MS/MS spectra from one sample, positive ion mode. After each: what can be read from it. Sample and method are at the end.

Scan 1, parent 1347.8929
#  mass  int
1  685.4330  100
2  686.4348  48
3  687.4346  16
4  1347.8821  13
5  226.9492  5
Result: The ion is C84H126NaO8P2+. Another ion of the same compound would help confirm this. Some main peaks are unassigned, so the spectrum may be mixed. tR 12.2 min.

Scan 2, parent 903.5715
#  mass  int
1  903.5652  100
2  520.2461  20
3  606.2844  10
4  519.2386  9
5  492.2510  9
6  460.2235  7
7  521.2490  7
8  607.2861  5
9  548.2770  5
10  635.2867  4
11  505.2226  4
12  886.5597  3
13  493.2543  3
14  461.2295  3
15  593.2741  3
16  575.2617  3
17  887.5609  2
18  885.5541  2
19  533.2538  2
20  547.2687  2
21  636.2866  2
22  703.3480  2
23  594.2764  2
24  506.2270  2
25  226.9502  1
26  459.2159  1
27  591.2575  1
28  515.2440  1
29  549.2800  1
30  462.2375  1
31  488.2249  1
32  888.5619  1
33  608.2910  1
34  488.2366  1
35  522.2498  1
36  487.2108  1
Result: Mass differences fit H2O to 885.5541. Tentative composition C55H75N4O7+. A better scan would help confirm this. Estimated probability 0.64. tR 12.3 min.
Structure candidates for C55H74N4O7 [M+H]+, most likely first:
C=Cc1c(C)c2cc3nc(c4c5nc(cc6[nH]c(cc1[nH]2)c(C)c6CC)C(C)=C5C(=O)OC4(O)C(=O)OC)C(CCC(=O)OCC=C(C)CCCC(C)CCCC(C)CCCC(C)C)C3C, p=0.07
CCC1=C(C)C2=NC1=CC1=C(C)C3=C(O)C(O)(C(=O)OC)C(=C4NC(=CC5=NC(=C2)C(C(C)=O)=C5C)C(C)C4CCC(=O)OCC=C(C)CCCC(C)CCCC(C)CCCC(C)C)C3=N1, p=0.03
other, p=0.90

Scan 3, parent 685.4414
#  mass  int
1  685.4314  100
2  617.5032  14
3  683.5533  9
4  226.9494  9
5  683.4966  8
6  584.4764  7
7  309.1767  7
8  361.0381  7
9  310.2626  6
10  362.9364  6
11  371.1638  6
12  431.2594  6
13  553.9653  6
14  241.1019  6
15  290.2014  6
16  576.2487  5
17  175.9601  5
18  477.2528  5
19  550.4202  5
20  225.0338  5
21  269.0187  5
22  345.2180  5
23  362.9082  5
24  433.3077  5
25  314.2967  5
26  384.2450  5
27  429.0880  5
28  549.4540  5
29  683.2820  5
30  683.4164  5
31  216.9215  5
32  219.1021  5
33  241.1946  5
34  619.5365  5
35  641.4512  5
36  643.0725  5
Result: Mass differences fit CO2 to 641.4512. Tentative composition C42H63NaO4P+. Another ion of the same compound would help confirm this. tR 11.9 min.

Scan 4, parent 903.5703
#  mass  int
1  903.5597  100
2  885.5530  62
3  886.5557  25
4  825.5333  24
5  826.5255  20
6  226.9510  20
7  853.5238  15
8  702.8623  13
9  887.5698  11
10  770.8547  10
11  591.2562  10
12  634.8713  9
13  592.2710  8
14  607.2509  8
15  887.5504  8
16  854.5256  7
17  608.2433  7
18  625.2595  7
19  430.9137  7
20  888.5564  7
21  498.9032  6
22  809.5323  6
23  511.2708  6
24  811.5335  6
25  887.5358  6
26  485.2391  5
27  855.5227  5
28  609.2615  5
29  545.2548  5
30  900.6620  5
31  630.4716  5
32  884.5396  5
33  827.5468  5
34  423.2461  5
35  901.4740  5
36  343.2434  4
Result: Mass differences fit H2O to 885.5530. C55H75N4O7+; most likely C55H74N4O7 as [M+H]+. No structure assigned. Class: Tetrapyrroles and derivatives. A better scan would help confirm this. Estimated probability 0.77. tR 12.0 min.
Structure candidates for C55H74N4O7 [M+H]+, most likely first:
C=Cc1c(C)c2cc3nc(c4c5nc(cc6[nH]c(cc1[nH]2)c(C)c6CC)C(C)=C5C(=O)OC4(O)C(=O)OC)C(CCC(=O)OCC=C(C)CCCC(C)CCCC(C)CCCC(C)C)C3C, p=0.09
CCC1=C(C)C2=NC1=CC1=C(C)C3=C(O)C(O)(C(=O)OC)C(=C4NC(=CC5=NC(=C2)C(C(C)=O)=C5C)C(C)C4CCC(=O)OCC=C(C)CCCC(C)CCCC(C)CCCC(C)C)C3=N1, p=0.03
other, p=0.88

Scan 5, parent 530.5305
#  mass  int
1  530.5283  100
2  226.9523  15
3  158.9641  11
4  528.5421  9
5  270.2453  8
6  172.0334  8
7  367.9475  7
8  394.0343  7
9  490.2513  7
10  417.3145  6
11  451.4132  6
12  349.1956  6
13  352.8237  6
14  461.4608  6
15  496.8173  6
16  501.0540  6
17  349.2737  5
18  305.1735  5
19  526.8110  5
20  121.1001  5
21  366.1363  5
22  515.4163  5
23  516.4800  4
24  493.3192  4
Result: Tentative composition C34H69NNaO+. Another ion of the same compound would help confirm this. tR 11.9 min.

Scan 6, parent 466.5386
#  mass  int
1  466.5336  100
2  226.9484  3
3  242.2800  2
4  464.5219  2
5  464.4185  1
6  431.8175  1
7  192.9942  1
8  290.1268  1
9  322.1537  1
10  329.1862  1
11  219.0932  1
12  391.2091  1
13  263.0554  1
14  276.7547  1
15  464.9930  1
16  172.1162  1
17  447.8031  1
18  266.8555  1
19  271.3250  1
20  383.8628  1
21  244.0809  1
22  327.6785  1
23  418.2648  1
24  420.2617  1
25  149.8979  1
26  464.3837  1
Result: Tentative composition C32H68N+. A better scan would help confirm this. tR 11.9 min.

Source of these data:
Source: Cyanobacteria
MS platform: maXis
Preparation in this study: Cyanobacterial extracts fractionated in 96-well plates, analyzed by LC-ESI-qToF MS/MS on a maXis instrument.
Run details: method: LC-ESI-qToF MS/MS, maXis
Dataset: Cyanobacteria
